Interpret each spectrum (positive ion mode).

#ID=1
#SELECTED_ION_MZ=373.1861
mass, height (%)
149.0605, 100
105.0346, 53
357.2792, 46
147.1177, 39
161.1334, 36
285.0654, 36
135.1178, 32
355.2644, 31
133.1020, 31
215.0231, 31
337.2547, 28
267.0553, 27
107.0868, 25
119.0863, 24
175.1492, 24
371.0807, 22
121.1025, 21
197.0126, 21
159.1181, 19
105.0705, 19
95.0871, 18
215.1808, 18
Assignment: Low-mass fragments fit 161.1334 C12H17+, 159.1181 C12H15+, 147.1177 C11H15+, 135.1178 C10H15+, 133.1020 C10H13+, 121.1025 C9H13+, 119.0863 C9H11+, 107.0868 C8H11+, 105.0705 C8H9+, 95.0871 C7H11+. It comes off at 357 s.

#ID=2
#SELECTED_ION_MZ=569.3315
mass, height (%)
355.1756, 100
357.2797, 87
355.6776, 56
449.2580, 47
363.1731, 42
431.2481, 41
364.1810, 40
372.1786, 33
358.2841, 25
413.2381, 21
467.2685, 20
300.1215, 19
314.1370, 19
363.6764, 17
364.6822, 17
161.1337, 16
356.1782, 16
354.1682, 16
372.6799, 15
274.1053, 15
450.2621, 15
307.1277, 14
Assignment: Low-mass fragments fit 161.1337 C12H17+. It comes off at 359 s.

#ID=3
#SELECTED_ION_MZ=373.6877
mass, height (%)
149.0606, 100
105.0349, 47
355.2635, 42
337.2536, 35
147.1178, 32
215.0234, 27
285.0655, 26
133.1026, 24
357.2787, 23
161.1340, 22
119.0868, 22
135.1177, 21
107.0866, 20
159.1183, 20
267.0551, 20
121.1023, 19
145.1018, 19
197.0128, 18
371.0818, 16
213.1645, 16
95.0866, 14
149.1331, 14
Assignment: Low-mass fragments fit 161.1340 C12H17+, 159.1183 C12H15+, 149.1331 C11H17+, 147.1178 C11H15+, 145.1018 C11H13+, 135.1177 C10H15+, 133.1026 C10H13+, 121.1023 C9H13+, 119.0868 C9H11+, 107.0866 C8H11+, 95.0866 C7H11+. It comes off at 360 s.

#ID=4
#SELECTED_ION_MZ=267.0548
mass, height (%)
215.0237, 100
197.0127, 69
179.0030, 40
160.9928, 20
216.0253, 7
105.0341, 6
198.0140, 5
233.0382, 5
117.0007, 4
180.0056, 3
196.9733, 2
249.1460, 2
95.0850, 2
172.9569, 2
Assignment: Ranked ion formulas (unconfirmed): C10H11N4O3S+ (score 0.86, explains 81%). The first would be C10H10N4O3S as [M+H]+. Under C10H11N4O3S+: assigned ions: 215.0237 C6H7N4O3S+, 197.0127 C6H5N4O2S+, 105.0341 C7H5O+. It comes off at 361 s.

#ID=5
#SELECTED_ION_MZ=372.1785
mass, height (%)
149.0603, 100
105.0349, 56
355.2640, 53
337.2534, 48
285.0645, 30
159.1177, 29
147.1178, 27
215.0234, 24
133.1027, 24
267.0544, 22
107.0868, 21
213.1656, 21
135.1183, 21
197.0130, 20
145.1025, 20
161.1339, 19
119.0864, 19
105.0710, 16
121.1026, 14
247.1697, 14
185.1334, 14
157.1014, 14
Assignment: Low-mass fragments fit 161.1339 C12H17+, 159.1177 C12H15+, 147.1178 C11H15+, 145.1025 C11H13+, 135.1183 C10H15+, 133.1027 C10H13+, 121.1026 C9H13+, 119.0864 C9H11+, 107.0868 C8H11+, 105.0710 C8H9+. It comes off at 361 s.

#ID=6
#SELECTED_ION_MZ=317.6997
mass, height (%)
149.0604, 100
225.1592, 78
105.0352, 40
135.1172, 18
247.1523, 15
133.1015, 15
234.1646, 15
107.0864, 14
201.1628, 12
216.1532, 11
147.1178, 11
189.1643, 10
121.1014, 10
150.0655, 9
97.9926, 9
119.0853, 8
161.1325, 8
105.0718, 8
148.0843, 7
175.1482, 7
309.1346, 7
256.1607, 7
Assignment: Low-mass fragments fit 107.0864 C8H11+. It comes off at 398 s.

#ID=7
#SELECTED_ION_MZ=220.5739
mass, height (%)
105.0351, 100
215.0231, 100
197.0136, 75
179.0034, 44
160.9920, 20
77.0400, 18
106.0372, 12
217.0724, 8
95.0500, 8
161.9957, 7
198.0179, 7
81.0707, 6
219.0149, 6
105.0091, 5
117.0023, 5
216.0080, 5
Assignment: Unknown. It comes off at 401 s.

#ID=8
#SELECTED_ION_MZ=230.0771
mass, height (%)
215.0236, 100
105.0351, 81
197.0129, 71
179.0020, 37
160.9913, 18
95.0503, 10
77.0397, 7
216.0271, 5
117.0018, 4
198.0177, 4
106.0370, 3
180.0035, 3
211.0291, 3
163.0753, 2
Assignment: Low-mass fragments fit 77.0397 C6H5+. It comes off at 405 s.

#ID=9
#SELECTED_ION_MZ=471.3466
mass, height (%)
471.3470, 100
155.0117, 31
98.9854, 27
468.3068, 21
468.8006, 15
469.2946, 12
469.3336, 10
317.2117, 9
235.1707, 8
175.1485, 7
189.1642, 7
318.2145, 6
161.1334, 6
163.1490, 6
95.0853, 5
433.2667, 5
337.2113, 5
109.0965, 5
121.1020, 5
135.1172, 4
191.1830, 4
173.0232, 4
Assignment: Ion C30H47O4+, likely [M+H]+ of C30H46O4; structure open. It comes off at 410 s.

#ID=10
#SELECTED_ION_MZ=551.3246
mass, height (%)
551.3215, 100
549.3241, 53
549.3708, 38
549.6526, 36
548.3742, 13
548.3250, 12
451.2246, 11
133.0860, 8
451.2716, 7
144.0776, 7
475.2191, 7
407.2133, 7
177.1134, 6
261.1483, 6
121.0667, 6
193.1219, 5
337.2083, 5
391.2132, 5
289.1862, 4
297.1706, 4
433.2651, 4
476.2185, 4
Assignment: Low-mass fragments fit 121.0667 C8H9O+. It comes off at 412 s.

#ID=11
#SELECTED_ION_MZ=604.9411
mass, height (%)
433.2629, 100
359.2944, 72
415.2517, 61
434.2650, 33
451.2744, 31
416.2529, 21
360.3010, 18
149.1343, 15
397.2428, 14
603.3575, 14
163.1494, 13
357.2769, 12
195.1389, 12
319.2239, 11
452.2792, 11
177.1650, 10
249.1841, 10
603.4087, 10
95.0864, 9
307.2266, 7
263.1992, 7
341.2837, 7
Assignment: Low-mass fragments fit 163.1494 C12H19+, 149.1343 C11H17+, 95.0864 C7H11+. It comes off at 417 s.

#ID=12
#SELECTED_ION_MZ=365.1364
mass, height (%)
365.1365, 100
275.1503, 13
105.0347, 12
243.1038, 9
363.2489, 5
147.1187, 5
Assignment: Best ion formula, uncertain: C20H22NaO5+. A better scan would help confirm this. (p = 0.69). It comes off at 421 s.
Peak assignments: m/z 365.1365 C20H22NaO5+ (precursor); m/z 243.1038 C15H15O3+ (C5H7NaO2 lost); m/z 147.1187 C11H15+; m/z 105.0347 C7H5O+

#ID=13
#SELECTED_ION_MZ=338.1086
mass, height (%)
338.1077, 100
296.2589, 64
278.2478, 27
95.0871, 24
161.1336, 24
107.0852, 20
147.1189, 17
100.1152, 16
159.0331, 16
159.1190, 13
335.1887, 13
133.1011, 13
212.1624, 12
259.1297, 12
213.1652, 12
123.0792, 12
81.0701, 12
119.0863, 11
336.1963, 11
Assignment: Low-mass fragments fit 161.1336 C12H17+, 119.0863 C9H11+, 95.0871 C7H11+, 81.0701 C6H9+. It comes off at 422 s.

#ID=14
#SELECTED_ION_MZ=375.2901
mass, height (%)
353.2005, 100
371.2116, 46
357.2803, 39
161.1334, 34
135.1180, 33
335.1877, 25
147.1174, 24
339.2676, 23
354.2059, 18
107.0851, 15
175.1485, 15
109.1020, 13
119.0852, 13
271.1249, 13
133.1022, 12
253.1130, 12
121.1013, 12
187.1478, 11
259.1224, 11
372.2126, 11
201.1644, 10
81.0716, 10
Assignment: Ion formula C24H39O3+; adduct and structure open. Class: Steroids and steroid derivatives. (p = 0.99). It comes off at 422 s.
Peak assignments: m/z 357.2803 C24H37O2+ (H2O lost); m/z 339.2676 C24H35O+ (2 H2O lost); m/z 201.1644 C15H21+ (C9H18O3 lost); m/z 187.1478 C14H19+ (C10H20O3 lost); m/z 175.1485 C13H19+; m/z 161.1334 C12H17+; m/z 147.1174 C11H15+; m/z 135.1180 C10H15+; m/z 133.1022 C10H13+; m/z 121.1013 C9H13+; m/z 119.0852 C9H11+; m/z 109.1020 C8H13+; m/z 107.0851 C8H11+

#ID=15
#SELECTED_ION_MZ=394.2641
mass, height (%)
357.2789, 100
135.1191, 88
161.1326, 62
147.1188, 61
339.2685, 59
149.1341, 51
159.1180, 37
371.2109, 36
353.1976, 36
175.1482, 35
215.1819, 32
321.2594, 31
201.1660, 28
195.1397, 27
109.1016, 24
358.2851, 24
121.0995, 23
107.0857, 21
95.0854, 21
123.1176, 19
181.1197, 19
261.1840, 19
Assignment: Low-mass fragments fit 159.1180 C12H15+, 149.1341 C11H17+, 147.1188 C11H15+, 123.1176 C9H15+, 109.1016 C8H13+, 107.0857 C8H11+. It comes off at 424 s.

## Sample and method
Sample origin: Homo sapiens
Acquired on: impact
Study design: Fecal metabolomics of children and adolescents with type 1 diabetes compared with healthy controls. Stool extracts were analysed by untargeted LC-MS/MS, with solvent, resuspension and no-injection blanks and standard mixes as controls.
Material: feces
Clinical group: type 1 diabetes
Extract: methanol-water (1:1)
Method: C18 reverse phase, positive ESI, Bruker Maxis Impact
Study: SEED Grants - - Fecal
